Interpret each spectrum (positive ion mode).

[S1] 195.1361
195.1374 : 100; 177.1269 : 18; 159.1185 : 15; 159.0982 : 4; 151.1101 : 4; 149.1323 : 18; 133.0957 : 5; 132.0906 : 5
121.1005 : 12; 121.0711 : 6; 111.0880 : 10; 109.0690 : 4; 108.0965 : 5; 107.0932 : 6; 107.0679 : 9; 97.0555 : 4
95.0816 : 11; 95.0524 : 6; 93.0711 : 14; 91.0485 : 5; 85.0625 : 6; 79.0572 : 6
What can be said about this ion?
Ion formula C12H19O2+; adduct and structure open. RT 5.2 min.

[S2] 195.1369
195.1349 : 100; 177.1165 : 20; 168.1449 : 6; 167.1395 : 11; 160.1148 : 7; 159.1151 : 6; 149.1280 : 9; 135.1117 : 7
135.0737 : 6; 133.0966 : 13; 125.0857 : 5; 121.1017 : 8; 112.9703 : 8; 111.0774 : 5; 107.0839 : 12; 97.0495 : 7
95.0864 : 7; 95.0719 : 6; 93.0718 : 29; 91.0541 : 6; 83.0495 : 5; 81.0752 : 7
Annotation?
Losses from the precursor: 2 H2O to 159.1151. By mass alone: 121.1017 C9H13+, 95.0864 C7H11+. RT 5.3 min.

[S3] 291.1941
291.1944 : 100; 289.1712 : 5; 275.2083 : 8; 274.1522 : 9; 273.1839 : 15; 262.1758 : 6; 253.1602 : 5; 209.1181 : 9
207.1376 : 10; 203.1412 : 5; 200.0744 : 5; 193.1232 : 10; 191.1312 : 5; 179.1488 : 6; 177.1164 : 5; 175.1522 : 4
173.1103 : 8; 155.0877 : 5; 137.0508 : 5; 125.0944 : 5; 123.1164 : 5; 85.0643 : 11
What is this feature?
Best ion formula, uncertain: C18H27O3+. RT 5.3 min.

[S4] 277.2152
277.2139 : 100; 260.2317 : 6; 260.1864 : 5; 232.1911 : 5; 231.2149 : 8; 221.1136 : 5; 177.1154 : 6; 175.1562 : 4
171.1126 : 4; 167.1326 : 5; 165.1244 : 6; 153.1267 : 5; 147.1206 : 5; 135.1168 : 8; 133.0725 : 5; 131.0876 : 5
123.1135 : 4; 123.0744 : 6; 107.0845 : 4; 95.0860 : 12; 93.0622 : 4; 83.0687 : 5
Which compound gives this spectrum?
Best ion formula, uncertain: C18H29O2+. RT 5.3 min.

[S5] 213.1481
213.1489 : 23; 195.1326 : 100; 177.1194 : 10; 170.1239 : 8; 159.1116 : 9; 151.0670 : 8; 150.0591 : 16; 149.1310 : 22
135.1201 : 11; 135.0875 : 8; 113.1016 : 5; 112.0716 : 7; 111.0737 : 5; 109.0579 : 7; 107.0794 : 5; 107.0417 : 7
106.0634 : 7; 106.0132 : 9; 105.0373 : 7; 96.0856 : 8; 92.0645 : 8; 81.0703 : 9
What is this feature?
Ion formula C12H21O3+; adduct and structure open. This scan alone may not settle the call. Much of the strong signal is not assigned to this ion. RT 5.3 min.

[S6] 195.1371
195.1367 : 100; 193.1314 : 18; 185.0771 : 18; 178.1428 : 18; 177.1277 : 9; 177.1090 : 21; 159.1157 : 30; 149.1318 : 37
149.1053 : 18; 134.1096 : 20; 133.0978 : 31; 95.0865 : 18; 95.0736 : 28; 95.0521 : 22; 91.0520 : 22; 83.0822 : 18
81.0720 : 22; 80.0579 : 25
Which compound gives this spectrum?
Ion formula C12H19O2+; adduct and structure open. RT 5.3 min.

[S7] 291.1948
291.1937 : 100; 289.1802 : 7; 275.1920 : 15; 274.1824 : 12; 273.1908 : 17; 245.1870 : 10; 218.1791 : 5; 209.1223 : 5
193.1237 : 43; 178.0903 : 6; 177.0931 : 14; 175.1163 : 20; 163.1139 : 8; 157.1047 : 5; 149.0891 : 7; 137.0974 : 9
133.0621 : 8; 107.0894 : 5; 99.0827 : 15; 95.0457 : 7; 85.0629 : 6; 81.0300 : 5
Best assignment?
Best ion formula, uncertain: C18H27O3+. This scan alone may not settle the call. RT 5.3 min.

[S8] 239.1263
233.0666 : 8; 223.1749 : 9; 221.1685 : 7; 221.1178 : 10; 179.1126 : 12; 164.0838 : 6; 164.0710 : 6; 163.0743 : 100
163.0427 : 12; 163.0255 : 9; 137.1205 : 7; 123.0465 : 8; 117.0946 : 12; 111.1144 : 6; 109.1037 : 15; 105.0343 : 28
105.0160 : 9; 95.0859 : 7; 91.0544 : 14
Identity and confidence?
Likely formula C13H18O4 ([M+H]+, ion C13H19O4+). Confidence 0.75. RT 5.3 min.
Chance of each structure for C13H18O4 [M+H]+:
1-(2-hydroxypropoxy)propan-2-yl benzoate, CC(O)COCC(C)OC(=O)c1ccccc1 (0.38)
1-(1-hydroxypropan-2-yloxy)propan-2-yl benzoate, CC(CO)OCC(C)OC(=O)c1ccccc1 (0.08)
other (0.54)
Peaks:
91.0544 = C7H7+
95.0859 = C7H11+
105.0343 = C7H5O+
163.0743 = C10H11O2+ (C3H8O2 lost)
221.1178 = C13H17O3+ (H2O lost)

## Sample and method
Source given for the study: environmental samples
Mass spectrometer: maXis
Study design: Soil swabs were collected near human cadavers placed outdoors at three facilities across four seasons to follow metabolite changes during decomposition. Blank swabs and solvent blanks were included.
Sample: material: soil swab near human cadaver; setting: semi-arid steppe facility; treatment: cadaver decomposition; method: reverse phase C18, positive ESI, maXis II
Project: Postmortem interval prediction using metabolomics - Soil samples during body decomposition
